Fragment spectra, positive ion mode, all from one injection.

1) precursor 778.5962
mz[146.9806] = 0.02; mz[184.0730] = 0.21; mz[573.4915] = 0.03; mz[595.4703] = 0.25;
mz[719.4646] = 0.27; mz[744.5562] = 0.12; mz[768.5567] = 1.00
Best ion formula, uncertain: C42H85NO9P+. RT = 5.9 min

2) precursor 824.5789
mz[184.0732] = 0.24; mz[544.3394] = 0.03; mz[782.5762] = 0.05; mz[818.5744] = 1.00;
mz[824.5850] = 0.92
Best ion formula, uncertain: C46H83NO9P+. RT = 5.9 min

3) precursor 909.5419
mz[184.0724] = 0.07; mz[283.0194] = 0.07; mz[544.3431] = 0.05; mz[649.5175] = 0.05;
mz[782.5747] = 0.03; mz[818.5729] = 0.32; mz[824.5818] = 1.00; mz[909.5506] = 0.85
Composition C47H83NaO13P+; not identified further. This ion alone may not settle the call. RT = 5.9 min

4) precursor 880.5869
mz[184.0735] = 0.12 C5H15NO4P+; mz[603.5375] = 0.01 C39H71O4+; mz[629.5437] = 0.01; mz[696.5114] = 0.01;
mz[697.5120] = 0.02; mz[756.5576] = 0.14; mz[794.5457] = 0.01 C48H77NO6P+; mz[814.5782] = 0.09 C48H81NO7P+;
mz[820.5140] = 0.01; mz[821.5064] = 0.02; mz[877.8016] = 0.01; mz[880.5874] = 1.00 C52H83NO8P+ precursor
Best ion formula, uncertain: C52H83NO8P+. RT = 6.0 min

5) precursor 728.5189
mz[146.9818] = 0.03; mz[147.1171] = 0.04; mz[161.1329] = 0.05 C12H17+; mz[184.0753] = 0.03;
mz[201.1659] = 0.02; mz[203.1786] = 0.02; mz[215.1798] = 0.03; mz[243.2110] = 0.04;
mz[257.2263] = 0.02; mz[259.2441] = 0.03; mz[287.2743] = 0.02; mz[369.3541] = 1.00 C27H45+;
mz[545.4604] = 0.02; mz[545.5126] = 0.05 C33H69O5+; mz[668.4856] = 0.02; mz[669.4507] = 0.04 C37H66O8P+;
mz[669.5054] = 0.08; mz[728.5169] = 0.14 C40H75NO8P+ precursor
Best ion formula, uncertain: C40H75NO8P+. A better scan would help confirm this. RT = 6.0 min

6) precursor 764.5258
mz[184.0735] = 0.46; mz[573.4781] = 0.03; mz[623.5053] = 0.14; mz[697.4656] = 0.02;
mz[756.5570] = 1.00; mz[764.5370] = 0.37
Composition C43H75NO8P+; not identified further. Some main peaks are unassigned, so the spectrum may be mixed. RT = 6.0 min

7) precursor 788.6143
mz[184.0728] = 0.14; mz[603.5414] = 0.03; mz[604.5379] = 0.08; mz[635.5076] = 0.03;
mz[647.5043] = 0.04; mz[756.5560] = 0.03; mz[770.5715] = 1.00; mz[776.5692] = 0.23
Best ion formula, uncertain: C44H87NO8P+. A better scan would help confirm this. Some main peaks are unassigned, so the spectrum may be mixed. RT = 6.0 min

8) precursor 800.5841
mz[184.0736] = 0.17 C5H15NO4P+; mz[217.0185] = 0.03; mz[411.0458] = 0.03; mz[412.0503] = 0.02;
mz[476.3108] = 0.03; mz[478.3307] = 0.04 C24H49NO6P+; mz[550.3369] = 0.03; mz[603.5330] = 0.04 C39H71O4+;
mz[604.5372] = 0.07; mz[628.5449] = 0.07 C37H75NO4P+; mz[647.4991] = 0.11; mz[770.5718] = 1.00 C43H81NO8P+;
mz[776.5153] = 0.04; mz[776.5717] = 0.18; mz[788.5776] = 0.53; mz[800.5869] = 0.40 C44H83NO9P+ precursor
Probably PC 36:3;O, C44H82NO9P, as [M+H]+. A better scan would help confirm this. RT = 6.0 min

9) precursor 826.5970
mz[184.0729] = 0.23 C5H15NO4P+; mz[478.3314] = 0.07 C24H49NO6P+; mz[479.3313] = 0.04 C28H48O4P+; mz[550.3357] = 0.05;
mz[551.3366] = 0.04 C27H52O9P+; mz[604.0366] = 0.04; mz[622.0439] = 0.04; mz[627.5349] = 0.30 C41H71O4+;
mz[633.4905] = 0.06; mz[647.5032] = 0.04; mz[757.4758] = 0.04; mz[758.5685] = 0.08 C42H81NO8P+;
mz[770.5728] = 0.22 C43H81NO8P+; mz[776.5604] = 0.03 C45H79NO7P+; mz[788.5570] = 0.07; mz[798.0756] = 0.04;
mz[799.5483] = 0.05; mz[800.5856] = 0.20 C44H83NO9P+; mz[804.5437] = 0.04; mz[808.5859] = 0.05 C46H83NO8P+;
mz[816.5705] = 0.58; mz[826.5984] = 1.00 C46H85NO9P+ precursor
Best ion formula, uncertain: C46H85NO9P+. RT = 6.0 min

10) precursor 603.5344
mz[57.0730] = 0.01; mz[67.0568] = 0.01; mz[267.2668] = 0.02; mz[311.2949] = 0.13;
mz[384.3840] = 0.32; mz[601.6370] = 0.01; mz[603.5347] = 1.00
Ranked ion formulas (unconfirmed): C34H71N2O6+, score 0.11. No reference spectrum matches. RT = 6.1 min

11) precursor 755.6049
mz[146.9806] = 0.04; mz[184.0727] = 0.62 C5H15NO4P+; mz[185.0725] = 0.02; mz[549.4891] = 0.09;
mz[550.4916] = 0.03; mz[571.4694] = 0.22; mz[572.4749] = 0.06; mz[603.5337] = 0.03;
mz[613.5123] = 0.02; mz[695.4641] = 0.27; mz[696.4611] = 0.05; mz[705.5929] = 0.29 C39H82N2O6P+;
mz[707.5443] = 0.04; mz[707.6029] = 0.14; mz[717.5910] = 0.32 C40H82N2O6P+; mz[729.5822] = 0.03;
mz[730.5331] = 0.03; mz[730.5927] = 0.21; mz[730.6739] = 0.02; mz[755.6083] = 1.00 C43H84N2O6P+ precursor
Best ion formula, uncertain: C43H84N2O6P+. RT = 6.1 min

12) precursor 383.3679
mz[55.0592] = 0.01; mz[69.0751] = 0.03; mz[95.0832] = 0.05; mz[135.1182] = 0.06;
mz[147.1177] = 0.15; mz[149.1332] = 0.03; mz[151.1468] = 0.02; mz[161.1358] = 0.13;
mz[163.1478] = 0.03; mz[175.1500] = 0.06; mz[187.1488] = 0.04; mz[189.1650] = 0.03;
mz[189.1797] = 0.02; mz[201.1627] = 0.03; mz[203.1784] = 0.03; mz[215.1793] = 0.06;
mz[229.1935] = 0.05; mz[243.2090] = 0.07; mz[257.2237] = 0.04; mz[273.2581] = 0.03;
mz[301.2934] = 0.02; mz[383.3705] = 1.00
Best ion formula, uncertain: C28H47+. A better scan would help confirm this. RT = 6.3 min

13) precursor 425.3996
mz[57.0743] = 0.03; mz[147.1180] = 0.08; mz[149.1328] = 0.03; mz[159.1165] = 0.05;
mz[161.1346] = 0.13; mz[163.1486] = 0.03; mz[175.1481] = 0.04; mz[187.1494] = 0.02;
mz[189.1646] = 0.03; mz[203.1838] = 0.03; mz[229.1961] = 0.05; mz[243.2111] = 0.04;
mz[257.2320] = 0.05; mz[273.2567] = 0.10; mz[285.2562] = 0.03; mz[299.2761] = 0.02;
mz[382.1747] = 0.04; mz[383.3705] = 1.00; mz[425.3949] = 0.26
Best ion formula, uncertain: C27H53O3+. This ion alone may not settle the call. Some main peaks are unassigned, so the spectrum may be mixed. RT = 6.3 min

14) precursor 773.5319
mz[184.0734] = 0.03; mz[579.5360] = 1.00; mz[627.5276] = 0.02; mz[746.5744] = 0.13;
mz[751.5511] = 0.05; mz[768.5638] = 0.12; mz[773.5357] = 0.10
Ion C40H79NaO10P+, likely [M+Na]+ of C40H79O10P; structure open. Class: Glycerophospholipids. RT = 6.4 min

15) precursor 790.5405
mz[184.0749] = 0.80 C5H15NO4P+; mz[550.3307] = 0.03; mz[579.5338] = 0.15 C37H71O4+; mz[598.4901] = 0.05;
mz[605.5508] = 0.06 C39H73O4+; mz[649.5209] = 1.00 C43H69O4+; mz[722.4833] = 0.06; mz[746.5709] = 0.03;
mz[773.5361] = 0.03; mz[773.5889] = 0.05; mz[781.5586] = 0.53; mz[788.0679] = 0.05
Best ion formula, uncertain: C45H77NO8P+. Class: Glycerophospholipids. RT = 6.4 min

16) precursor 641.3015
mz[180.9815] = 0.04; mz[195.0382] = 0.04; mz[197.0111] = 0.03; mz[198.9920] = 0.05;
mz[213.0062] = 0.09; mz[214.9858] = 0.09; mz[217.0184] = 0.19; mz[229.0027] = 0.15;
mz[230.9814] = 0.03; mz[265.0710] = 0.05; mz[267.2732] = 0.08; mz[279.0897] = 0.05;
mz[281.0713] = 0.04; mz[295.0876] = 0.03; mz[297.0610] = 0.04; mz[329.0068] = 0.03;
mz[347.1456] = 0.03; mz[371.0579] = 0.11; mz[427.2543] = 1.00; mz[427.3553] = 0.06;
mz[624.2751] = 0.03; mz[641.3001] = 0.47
Ranked ion formulas (unconfirmed): C33H45N4O7S+, score 0.11. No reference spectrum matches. RT = 6.4 min

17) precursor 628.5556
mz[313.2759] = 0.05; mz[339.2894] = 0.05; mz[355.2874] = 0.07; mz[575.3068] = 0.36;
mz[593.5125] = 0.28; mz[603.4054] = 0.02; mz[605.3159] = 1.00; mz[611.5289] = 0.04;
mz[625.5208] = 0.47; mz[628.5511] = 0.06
Best ion formula, uncertain: C37H74NO6+. A better scan would help confirm this. Some main peaks are unassigned, so the spectrum may be mixed. RT = 6.5 min

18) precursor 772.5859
mz[184.0746] = 0.26 C5H15NO4P+; mz[625.5223] = 0.03; mz[766.5766] = 0.13; mz[770.1428] = 0.01;
mz[772.5858] = 1.00 C43H83NO8P+ precursor
Ion C43H83NO8P+, likely [M+H]+ of C43H82NO8P; structure open. Class: Glycerophospholipids. RT = 6.5 min

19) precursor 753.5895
mz[266.2853] = 0.05 C18H36N+; mz[279.2691] = 0.04 C19H35O+; mz[364.2622] = 0.32; mz[385.2754] = 0.94;
mz[508.2835] = 0.02; mz[570.5228] = 0.12; mz[580.5396] = 0.04; mz[607.5103] = 0.18;
mz[694.5148] = 0.20 C38H74NNaO6P+; mz[734.5757] = 0.03; mz[748.5298] = 1.00; mz[753.5905] = 0.95 C41H83N2NaO6P+ precursor
Best ion formula, uncertain: C41H83N2NaO6P+. RT = 6.5 min

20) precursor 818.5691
mz[184.0742] = 1.00; mz[185.0769] = 0.05; mz[635.5022] = 0.20; mz[759.4958] = 0.22 C42H73NaO8P+;
mz[760.5820] = 0.05; mz[811.6065] = 0.64; mz[816.0118] = 0.06
Best ion formula, uncertain: C45H82NNaO8P+. RT = 6.5 min

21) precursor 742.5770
mz[184.0738] = 0.20 C5H15NO4P+; mz[502.3280] = 0.01; mz[601.5200] = 0.19 C39H69O4+; mz[740.2287] = 0.01;
mz[742.5734] = 1.00 C42H81NO7P+ precursor
Ion C42H81NO7P+, likely [M+H]+ of C42H80NO7P; structure open. RT = 6.6 min

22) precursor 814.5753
mz[184.0732] = 1.00 C5H15NO4P+; mz[185.0760] = 0.42; mz[186.0776] = 0.38 C8H12NO4+; mz[187.0803] = 0.08;
mz[812.0359] = 0.06
Best ion formula, uncertain: C48H81NO7P+. RT = 6.8 min

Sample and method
Species: Mus musculus
Study design: Agouti mouse dams were fed control, Mediterranean or western diets before and during pregnancy and lactation. Plasma lipidomics of offspring at about 10 months of age tests whether prenatal diet changes lipid composition and metabolic risk.
Method: QTOF positive mode
Treatment: western diet (maternal)
Material: plasma
Time: 10.4 months of age
Study: Metabolomics Workbench ST000779 - GNPS - Lipidomics pilot project for mice exposure to bisphenol A and high fat diets
